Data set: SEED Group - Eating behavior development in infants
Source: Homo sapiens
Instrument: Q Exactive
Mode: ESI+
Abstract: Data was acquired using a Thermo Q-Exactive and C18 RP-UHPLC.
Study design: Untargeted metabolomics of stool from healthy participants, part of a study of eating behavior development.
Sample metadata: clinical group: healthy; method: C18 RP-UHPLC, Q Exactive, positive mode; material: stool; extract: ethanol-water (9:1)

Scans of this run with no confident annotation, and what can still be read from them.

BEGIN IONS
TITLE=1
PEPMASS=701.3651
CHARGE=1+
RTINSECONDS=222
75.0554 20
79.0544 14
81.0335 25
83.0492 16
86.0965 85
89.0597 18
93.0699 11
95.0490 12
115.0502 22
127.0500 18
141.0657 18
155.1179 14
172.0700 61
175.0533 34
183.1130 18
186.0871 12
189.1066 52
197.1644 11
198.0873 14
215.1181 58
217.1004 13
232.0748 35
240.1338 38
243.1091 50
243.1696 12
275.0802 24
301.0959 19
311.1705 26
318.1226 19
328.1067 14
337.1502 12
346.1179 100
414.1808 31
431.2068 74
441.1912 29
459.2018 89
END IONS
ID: Low-mass fragments fit 155.1179 C8H15N2O+, 141.0657 C6H9N2O2+, 127.0500 C5H7N2O2+, 115.0502 C4H7N2O2+, 93.0699 C7H9+, 89.0597 C4H9O2+, 86.0965 C5H12N+, 83.0492 C5H7O+, 81.0335 C5H5O+, 79.0544 C6H7+, 75.0554 C2H7N2O+. Ranked ion formulas (unconfirmed): C41H48F3N4O3+ (score 0.46, explains 100%).

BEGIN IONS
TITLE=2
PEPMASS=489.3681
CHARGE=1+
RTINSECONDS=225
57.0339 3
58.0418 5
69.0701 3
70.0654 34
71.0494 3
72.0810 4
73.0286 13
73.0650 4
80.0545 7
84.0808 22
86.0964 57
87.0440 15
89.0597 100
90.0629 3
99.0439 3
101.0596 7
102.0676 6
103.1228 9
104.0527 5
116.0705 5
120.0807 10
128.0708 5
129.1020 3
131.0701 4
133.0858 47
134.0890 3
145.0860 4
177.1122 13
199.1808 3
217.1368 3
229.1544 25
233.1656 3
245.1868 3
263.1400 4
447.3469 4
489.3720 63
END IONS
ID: Low-mass fragments fit 120.0807 C8H10N+, 103.1228 C5H15N2+, 101.0596 C5H9O2+, 89.0597 C4H9O2+, 87.0440 C4H7O2+, 86.0964 C5H12N+, 84.0808 C5H10N+, 73.0286 C3H5O2+, 70.0654 C4H8N+.

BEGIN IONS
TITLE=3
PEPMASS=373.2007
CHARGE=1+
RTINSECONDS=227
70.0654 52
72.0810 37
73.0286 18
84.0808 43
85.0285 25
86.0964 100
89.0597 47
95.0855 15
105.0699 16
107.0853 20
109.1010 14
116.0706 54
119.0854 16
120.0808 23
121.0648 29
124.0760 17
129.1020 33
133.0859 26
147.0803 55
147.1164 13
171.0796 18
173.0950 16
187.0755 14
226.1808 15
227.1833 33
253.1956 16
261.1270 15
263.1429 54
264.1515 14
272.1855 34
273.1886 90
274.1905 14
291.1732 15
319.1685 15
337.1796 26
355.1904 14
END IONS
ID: Losses from the precursor: H2O to 355.1904, 2 H2O to 337.1796, 3 H2O to 319.1685. Low-mass fragments fit 147.1164 C11H15+, 124.0760 C7H10NO+, 121.0648 C8H9O+, 120.0808 C8H10N+, 119.0854 C9H11+, 116.0706 C5H10NO2+, 109.1010 C8H13+, 107.0853 C8H11+, 105.0699 C8H9+, 95.0855 C7H11+, 89.0597 C4H9O2+, 86.0964 C5H12N+, 85.0285 C4H5O2+, 84.0808 C5H10N+, 73.0286 C3H5O2+, 72.0810 C4H10N+, 70.0654 C4H8N+.

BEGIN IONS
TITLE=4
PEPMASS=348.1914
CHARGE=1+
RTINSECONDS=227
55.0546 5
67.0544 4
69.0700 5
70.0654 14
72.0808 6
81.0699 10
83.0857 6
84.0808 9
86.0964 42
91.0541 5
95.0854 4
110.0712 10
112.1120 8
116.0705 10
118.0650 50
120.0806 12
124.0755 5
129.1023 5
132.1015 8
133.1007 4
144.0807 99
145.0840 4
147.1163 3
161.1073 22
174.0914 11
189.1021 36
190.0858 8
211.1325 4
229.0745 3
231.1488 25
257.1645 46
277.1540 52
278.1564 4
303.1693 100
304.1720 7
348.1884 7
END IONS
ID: Losses from the precursor: CH3NO to 303.1693. Ranked ion formulas (unconfirmed): C18H26N3O4+ (score 0.65, explains 97%). Top candidate: [M+H]+ of C18H25N3O4. Assuming C18H26N3O4+: main product ions: 303.1693 C17H23N2O3+, 277.1540 C15H21N2O3+, 257.1645 C16H21N2O+, 231.1488 C14H19N2O+, 190.0858 C11H12NO2+, 189.1021 C11H13N2O+, 174.0914 C11H12NO+, 161.1073 C10H13N2+, 144.0807 C10H10N+, 132.1015 C6H14NO2+, 129.1023 C6H13N2O+, 124.0755 C7H10NO+, 120.0806 C8H10N+, 118.0650 C8H8N+, 116.0705 C5H10NO2+, 112.1120 C7H14N+, 110.0712 C5H8N3+, 91.0541 C7H7+, 86.0964 C5H12N+, 84.0808 C5H10N+, 83.0857 C6H11+, 81.0699 C6H9+, 72.0808 C4H10N+, 70.0654 C4H8N+, 69.0700 C5H9+, 55.0546 C4H7+.

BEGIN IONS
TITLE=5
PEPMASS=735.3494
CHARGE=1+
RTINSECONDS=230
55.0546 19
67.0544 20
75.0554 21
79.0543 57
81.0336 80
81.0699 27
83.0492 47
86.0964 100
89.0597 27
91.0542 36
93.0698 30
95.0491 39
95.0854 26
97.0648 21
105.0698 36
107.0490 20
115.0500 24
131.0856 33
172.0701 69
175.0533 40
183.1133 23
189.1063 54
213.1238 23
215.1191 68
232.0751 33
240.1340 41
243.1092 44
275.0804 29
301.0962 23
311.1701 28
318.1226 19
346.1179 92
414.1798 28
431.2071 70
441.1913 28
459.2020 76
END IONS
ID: Low-mass fragments fit 131.0856 C10H11+, 115.0500 C4H7N2O2+, 105.0698 C8H9+, 97.0648 C6H9O+, 95.0854 C7H11+, 95.0491 C6H7O+, 93.0698 C7H9+, 91.0542 C7H7+, 89.0597 C4H9O2+, 86.0964 C5H12N+, 83.0492 C5H7O+, 81.0699 C6H9+, 81.0336 C5H5O+, 79.0543 C6H7+, 75.0554 C2H7N2O+, 67.0544 C5H7+, 55.0546 C4H7+.

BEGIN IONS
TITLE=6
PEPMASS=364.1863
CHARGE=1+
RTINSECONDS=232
60.0448 6 C2H6NO+
70.0653 6 C4H8N+
81.0700 3
84.0807 4
86.0965 22 C5H12N+
87.0553 4 C3H7N2O+
91.0541 5 C7H7+
95.0854 3
105.0702 3
116.0705 3
118.0650 27 C8H8N+
120.0807 5 C8H10N+
124.0757 5 C7H10NO+
132.0807 17 C9H10N+
132.1018 8 C6H14NO2+
142.0652 4 C10H8N+
144.0804 3
160.0757 40 C10H10NO+
166.0854 3
175.0866 12 C10H11N2O+
187.0864 5 C11H11N2O+
188.0706 10 C11H10NO2+
205.0971 100 C11H13N2O2+
206.1005 5
231.1491 15 C14H19N2O+
233.0920 7 C12H13N2O3+
245.1644 3
255.1487 7 C16H19N2O+
273.1595 20 C16H21N2O2+
277.1541 26 C15H21N2O3+
289.1541 3
301.1537 9 C17H21N2O3+
305.0953 3
319.1647 35 C17H23N2O4+
320.1674 3
364.1837 8 precursor
END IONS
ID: Ion formula probably C18H26N3O5+.

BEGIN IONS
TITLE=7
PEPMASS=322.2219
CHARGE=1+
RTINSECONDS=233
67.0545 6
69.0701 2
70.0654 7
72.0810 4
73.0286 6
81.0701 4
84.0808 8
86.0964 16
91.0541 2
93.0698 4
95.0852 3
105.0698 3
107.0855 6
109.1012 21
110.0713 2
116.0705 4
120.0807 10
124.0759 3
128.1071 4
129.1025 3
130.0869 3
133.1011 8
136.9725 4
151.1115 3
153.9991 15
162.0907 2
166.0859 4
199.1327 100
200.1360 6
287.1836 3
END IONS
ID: Ion formula probably C15H32NO6+. This ion alone may not settle the call. Some main peaks are unassigned, so the spectrum may be mixed.

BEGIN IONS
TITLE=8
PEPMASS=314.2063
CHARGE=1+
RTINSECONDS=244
56.0499 3
69.0701 3
70.0653 2
72.0446 6 C3H6NO+
84.0808 21 C5H10N+
86.0965 24 C5H12N+
110.0964 33 C7H12N+
112.1120 16 C7H14N+
124.0758 3
125.0836 3
127.1229 16 C7H15N2+
129.1020 2
132.1018 7 C6H14NO2+
138.0912 18 C8H12NO+
155.1178 57 C8H15N2O+
156.1020 2
156.1214 3
158.1179 3
167.1177 3
169.1697 3
183.1130 3
197.1647 61 C11H21N2O+
198.1678 3
223.1805 92 C13H23N2O+
224.1840 6
225.1601 3
243.1701 78 C12H23N2O3+
244.1735 5
269.1855 100 C14H25N2O3+
270.1891 8
314.2061 12 precursor
END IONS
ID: Ion C15H28N3O4+, likely [M+H]+ of C15H27N3O4; structure open.
